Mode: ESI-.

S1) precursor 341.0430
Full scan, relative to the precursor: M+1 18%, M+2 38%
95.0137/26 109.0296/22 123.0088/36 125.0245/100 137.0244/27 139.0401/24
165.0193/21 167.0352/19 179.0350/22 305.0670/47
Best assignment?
Likely Epigallocatechin, Oc1cc(O)c2c(c1)OC(c1cc(O)c(O)c(O)c1)C(O)C2 or a close isomer (C15H14O7, [M+Cl]-). (p = 0.84). RT = 128 s Collision energy 60.
Candidates for C15H14O7 [M+Cl]-, with the chance of each: 49% Epigallocatechin, Oc1cc(O)c2c(c1)OC(c1cc(O)c(O)c(O)c1)C(O)C2 | 7% Oc1cc(O)c2c(c1)OC(c1ccc(O)c(O)c1O)C(O)C2 | 6% Oc1cc(O)c(C2Oc3cc(O)cc(O)c3CC2O)c(O)c1 | 4% 1,3-bis(2,4,6-trihydroxyphenyl)propan-2-one, O=C(Cc1c(O)cc(O)cc1O)Cc1c(O)cc(O)cc1O | 34% not listed
Annotated peaks: 95.0137: C5H3O2- | 109.0296: C6H5O2- | 125.0245: C6H5O3- | 137.0244: C7H5O3- | 139.0401: C7H7O3- | 165.0193: C8H5O4- (loss of C7H9ClO3) | 167.0352: C8H7O4- (loss of C7H7ClO3) | 179.0350: C9H7O4- (loss of C6H7ClO3) | 305.0670: C15H13O7- (loss of HCl)

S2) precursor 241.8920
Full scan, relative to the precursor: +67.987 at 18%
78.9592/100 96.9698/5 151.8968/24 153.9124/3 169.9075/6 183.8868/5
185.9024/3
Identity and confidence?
Reads as inorganic or metal-containing ion. (p = 0.80). RT = 141 s Collision energy 60.

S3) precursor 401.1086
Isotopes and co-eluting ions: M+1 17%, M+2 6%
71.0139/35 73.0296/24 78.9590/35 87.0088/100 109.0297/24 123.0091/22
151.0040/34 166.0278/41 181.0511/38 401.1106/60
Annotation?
Ion formula probably C17H21O11-. (p = 0.83). RT = 131 s Collision energy 60.
Candidates for C17H22O11 [M-H]-, with the chance of each: 6% COc1cc(C2OC3OC(C(=O)O)C(O)C(O)C3OC2CO)cc(OC)c1O (in silico) | 5% COc1cc(C2OC3C(OC2CO)OC(C(=O)O)C(O)C3O)cc(OC)c1O (in silico) | 89% not listed
Annotated peaks: 71.0139: C3H3O2- | 73.0296: C3H5O2- | 87.0088: C3H3O3- | 109.0297: C6H5O2- | 166.0278: C8H6O4-• | 181.0511: C9H9O4- | 401.1106: precursor

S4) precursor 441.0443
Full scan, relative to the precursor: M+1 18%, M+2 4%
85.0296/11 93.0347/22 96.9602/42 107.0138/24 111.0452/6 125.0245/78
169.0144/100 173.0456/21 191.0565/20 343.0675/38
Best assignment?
Precursor loses H3PO4 to 343.0675. Small ions: 173.0456 C7H9O5-, 125.0245 C6H5O3-, 111.0452 C6H7O2-, 93.0347 C6H5O-, 85.0296 C4H5O2-. Often a marker: 93.0347 (phenolate); isomers are possible. Tentative formulas, best first: C22H14FO7S- (score 0.08, explains 88%). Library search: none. RT = 126 s Collision energy 60.

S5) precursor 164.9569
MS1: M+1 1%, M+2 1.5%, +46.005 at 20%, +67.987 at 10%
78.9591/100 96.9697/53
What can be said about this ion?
[M+Na-2H]- of CH5O6P; a weak lead is dihydroxymethyl dihydrogen phosphate, O=P(O)(O)OC(O)O or something close to it. This ion alone may not settle the call. (p = 0.51). RT = 130 s Collision energy 60.
Annotated peaks: 78.9591: O3P- (loss of CH3NaO3) | 96.9697: H2O4P- (loss of CHNaO2)

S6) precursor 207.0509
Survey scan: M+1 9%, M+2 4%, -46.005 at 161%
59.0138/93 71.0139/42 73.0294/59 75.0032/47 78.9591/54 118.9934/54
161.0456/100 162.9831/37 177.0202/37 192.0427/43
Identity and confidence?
The ion is C7H11O7-. Some main peaks are unassigned, so the spectrum may be mixed. RT = 132 s Collision energy 60.

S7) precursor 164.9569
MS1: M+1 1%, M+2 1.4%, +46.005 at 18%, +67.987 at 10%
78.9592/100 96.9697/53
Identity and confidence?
Ion CH3NaO6P-, likely [M+Na-2H]- of CH5O6P; structure open. This ion alone may not settle the call. (p = 0.75). RT = 139 s Collision energy 60.
Annotated peaks: 78.9592: O3P- (loss of CH3NaO3) | 96.9697: H2O4P- (loss of CHNaO2)

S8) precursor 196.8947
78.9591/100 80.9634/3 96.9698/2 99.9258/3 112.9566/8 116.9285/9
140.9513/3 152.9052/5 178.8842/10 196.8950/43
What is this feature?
Reads as inorganic or metal-containing ion. (p = 0.80). RT = 128 s Collision energy 60.

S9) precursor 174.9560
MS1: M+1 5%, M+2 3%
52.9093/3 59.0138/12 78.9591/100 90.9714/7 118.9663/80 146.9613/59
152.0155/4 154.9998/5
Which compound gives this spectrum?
Reads as inorganic or metal-containing ion. (p = 0.80). RT = 139 s Collision energy 60.

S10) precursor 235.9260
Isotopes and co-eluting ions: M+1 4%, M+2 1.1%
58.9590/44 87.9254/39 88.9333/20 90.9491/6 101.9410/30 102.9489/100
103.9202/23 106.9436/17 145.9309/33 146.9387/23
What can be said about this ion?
Reads as inorganic or metal-containing ion. (p = 0.80). RT = 139 s Collision energy 60.

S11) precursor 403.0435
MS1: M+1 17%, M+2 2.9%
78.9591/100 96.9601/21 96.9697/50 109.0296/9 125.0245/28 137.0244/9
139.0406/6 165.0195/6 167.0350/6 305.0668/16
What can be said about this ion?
Ion C15H16O11P-, likely [M-H]- of C15H17O11P; structure open. (p = 0.86). RT = 134 s Collision energy 60.
Annotated peaks: 78.9591: O3P- | 96.9697: H2O4P- | 109.0296: C6H5O2- | 125.0245: C6H5O3- | 137.0244: C7H5O3- | 139.0406: C7H7O3- | 165.0195: C8H5O4- | 167.0350: C8H7O4- | 305.0668: C15H13O7- (loss of H3PO4)

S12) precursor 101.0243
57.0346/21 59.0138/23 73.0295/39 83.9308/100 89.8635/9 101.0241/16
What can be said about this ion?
The ion is C4H5O3-. The spectrum may be mixed. RT = 140 s Collision energy 60.

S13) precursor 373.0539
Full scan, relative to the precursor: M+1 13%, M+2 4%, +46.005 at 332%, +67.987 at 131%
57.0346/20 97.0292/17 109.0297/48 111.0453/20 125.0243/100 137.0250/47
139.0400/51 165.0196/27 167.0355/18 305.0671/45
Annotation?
Likely Epigallocatechin, Oc1cc(O)c2c(c1)OC(c1cc(O)c(O)c(O)c1)C(O)C2 (C15H14O7, [M-H+HCOONa]-). This ion alone may not settle the call. (p = 0.73). RT = 129 s Collision energy 60.
Annotated peaks: 57.0346: C3H5O- | 97.0292: C5H5O2- | 109.0297: C6H5O2- | 111.0453: C6H7O2- | 125.0243: C6H5O3- | 137.0250: C7H5O3- | 139.0400: C7H7O3- | 165.0196: C8H5O4- | 167.0355: C8H7O4- | 305.0671: C15H13O7- (loss of CHNaO2)

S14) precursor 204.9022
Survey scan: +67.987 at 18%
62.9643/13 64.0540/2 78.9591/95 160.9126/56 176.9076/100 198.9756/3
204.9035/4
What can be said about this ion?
Reads as inorganic or metal-containing ion. (p = 0.80). RT = 146 s Collision energy 60.

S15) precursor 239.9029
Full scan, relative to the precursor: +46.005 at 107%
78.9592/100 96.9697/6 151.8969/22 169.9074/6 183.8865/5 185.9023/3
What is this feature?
Reads as inorganic or metal-containing ion. (p = 0.80). RT = 132 s Collision energy 60.

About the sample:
Sample origin: Quercus ilex
Mass spectrometer: Thermo Q Exactive Orbitrap
Method: negative mode
Material: leaf
Treatment: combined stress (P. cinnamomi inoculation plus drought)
Time: day 12
This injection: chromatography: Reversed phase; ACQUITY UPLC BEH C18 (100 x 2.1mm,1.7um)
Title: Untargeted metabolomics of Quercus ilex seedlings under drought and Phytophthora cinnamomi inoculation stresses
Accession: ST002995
